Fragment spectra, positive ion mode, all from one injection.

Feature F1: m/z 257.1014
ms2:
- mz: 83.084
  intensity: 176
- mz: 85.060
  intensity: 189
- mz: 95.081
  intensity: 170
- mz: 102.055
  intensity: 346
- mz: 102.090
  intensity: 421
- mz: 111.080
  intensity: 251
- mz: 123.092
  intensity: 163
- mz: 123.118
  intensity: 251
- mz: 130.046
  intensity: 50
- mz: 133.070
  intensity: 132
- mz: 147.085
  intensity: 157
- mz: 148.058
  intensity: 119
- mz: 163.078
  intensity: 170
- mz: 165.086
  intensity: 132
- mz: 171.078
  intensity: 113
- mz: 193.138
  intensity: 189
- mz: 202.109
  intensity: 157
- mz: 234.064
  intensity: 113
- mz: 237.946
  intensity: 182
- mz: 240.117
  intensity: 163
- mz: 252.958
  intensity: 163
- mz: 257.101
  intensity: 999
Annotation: By mass alone: 123.118 C9H15+, 102.055 C4H8NO2+, 83.084 C6H11+. No formula scored well. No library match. RT = 2.3 min

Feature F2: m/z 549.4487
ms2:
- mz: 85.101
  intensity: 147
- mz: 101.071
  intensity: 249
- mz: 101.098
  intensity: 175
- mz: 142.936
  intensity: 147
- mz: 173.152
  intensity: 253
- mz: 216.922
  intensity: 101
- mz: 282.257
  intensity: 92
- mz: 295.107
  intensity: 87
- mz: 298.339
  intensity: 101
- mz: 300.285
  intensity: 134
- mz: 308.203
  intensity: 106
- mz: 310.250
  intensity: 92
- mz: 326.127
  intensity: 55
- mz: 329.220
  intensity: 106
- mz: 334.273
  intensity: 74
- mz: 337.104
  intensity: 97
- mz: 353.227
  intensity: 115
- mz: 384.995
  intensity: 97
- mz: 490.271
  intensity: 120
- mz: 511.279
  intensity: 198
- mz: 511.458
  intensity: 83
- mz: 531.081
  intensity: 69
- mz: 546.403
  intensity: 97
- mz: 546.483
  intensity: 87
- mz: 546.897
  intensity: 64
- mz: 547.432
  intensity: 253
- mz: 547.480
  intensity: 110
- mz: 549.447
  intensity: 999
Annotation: By mass alone: 101.098 C6H13O+, 101.071 C4H9N2O+, 85.101 C6H13+. No formula scored well. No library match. RT = 9.6 min

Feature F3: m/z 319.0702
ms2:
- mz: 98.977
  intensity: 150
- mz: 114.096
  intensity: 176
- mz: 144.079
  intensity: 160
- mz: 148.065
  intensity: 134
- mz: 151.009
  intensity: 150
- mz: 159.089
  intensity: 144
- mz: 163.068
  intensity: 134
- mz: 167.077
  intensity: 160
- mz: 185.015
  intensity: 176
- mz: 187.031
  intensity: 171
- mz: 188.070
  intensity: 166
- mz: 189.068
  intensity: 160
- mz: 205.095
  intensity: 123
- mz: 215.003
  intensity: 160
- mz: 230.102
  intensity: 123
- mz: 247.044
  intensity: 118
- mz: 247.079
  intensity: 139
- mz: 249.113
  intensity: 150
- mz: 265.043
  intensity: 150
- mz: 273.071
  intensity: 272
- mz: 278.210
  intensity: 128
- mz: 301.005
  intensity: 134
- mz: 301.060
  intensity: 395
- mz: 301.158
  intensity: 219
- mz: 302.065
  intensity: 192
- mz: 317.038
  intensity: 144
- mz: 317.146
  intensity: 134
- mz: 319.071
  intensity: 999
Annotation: Mass differences fit H2O to 301.060, C5H8O4 to 187.031. No formula scored well. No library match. RT = 2.7 min

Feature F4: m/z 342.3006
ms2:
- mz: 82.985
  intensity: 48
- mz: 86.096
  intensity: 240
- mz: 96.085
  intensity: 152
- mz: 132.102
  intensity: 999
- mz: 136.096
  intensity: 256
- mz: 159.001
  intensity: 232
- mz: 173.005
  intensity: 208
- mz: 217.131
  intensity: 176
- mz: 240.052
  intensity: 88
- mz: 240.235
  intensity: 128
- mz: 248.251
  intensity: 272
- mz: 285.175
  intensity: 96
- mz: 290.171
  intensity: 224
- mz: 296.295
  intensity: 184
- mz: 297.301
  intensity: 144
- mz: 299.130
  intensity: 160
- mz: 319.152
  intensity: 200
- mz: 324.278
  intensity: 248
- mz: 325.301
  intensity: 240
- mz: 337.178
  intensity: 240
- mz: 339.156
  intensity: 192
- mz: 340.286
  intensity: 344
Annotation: Ion formula probably C20H40NO3+. (p = 0.79). RT = 7.0 min.
Structure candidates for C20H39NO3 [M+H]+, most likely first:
- Leu-C14:0, CCCCCCCCCCCCCC(=O)NC(CC(C)C)C(=O)O, p=0.04
- 2-(tetradecanoylamino)hexanoic acid, CCCCCCCCCCCCCC(=O)NC(CCCC)C(=O)O, p=0.04
- something else, p=0.92
Peaks:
- 86.096: C5H12N+
- 132.102: C6H14NO2+
- 136.096: C5H14NO3+
- 240.235: C15H30NO+
- 296.295: C19H38NO+

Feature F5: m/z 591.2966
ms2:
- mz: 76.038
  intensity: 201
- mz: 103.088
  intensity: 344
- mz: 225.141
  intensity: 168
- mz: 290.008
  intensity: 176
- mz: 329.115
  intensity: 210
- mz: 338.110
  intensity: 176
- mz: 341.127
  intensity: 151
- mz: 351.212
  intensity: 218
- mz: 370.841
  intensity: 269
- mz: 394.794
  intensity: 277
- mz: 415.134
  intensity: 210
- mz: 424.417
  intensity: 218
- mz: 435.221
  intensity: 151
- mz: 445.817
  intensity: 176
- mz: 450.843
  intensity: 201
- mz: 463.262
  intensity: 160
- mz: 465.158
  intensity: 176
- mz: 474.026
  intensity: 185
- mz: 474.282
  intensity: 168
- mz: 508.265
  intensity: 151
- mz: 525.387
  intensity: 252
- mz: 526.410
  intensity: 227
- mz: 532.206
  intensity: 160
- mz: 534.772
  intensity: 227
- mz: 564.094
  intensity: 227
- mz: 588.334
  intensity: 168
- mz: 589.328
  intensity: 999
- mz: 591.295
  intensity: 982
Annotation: By mass alone: 103.088 C4H11N2O+, 76.038 C2H6NO2+. No formula scored well. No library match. RT = 3.8 min

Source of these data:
Source: Homo sapiens
MS platform: maXis
Preparation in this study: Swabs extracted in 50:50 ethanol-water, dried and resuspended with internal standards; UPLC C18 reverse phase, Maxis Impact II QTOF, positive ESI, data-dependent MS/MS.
Time: Week 7
Method: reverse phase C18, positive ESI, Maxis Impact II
Material: skin swab, armpit
Clinical group: healthy
Dataset: Lululemon clothes study
